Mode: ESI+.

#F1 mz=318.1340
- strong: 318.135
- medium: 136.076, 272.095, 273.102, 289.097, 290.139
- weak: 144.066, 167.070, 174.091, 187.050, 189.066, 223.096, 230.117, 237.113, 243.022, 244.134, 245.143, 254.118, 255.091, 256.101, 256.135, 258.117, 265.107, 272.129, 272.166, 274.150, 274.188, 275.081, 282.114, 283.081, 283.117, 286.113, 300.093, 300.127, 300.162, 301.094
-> Best ion formula, uncertain: C17H20NO5+. Eluted at 3.5 min.

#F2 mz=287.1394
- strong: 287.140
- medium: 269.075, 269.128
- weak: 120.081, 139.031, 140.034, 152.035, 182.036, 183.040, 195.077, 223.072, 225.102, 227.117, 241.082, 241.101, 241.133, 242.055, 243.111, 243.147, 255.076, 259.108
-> C16H19N2O3+; most likely C16H18N2O3 as [M+H]+. No structure assigned. Eluted at 3.4 min.
Peak assignments: 140.034 C6H6NO3+ | 241.133 C15H17N2O+ | 269.128 C16H17N2O2+ | 287.140 precursor

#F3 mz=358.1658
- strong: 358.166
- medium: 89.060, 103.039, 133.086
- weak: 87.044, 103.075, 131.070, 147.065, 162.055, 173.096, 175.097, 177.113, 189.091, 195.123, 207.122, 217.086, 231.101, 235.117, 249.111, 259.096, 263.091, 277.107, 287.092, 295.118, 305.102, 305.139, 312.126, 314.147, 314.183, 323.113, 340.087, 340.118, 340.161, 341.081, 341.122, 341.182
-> Ranked ion formulas (unconfirmed): C20H24NO5+, score 0.25. Low-mass fragments fit 147.065 C6H11O4+, 133.086 C6H13O3+, 131.070 C6H11O3+, 103.039 C4H7O3+, 89.060 C4H9O2+, 87.044 C4H7O2+. Eluted at 3.4 min.

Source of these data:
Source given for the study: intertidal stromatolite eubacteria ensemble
Mass spectrometer: Q Exactive
Preparation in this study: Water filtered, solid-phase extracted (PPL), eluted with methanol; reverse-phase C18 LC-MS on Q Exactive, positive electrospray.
Setting: stromatolite barrage pool
Material: pool water (dissolved organic matter)
Method: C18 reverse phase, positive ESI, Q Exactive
Site: S1
Data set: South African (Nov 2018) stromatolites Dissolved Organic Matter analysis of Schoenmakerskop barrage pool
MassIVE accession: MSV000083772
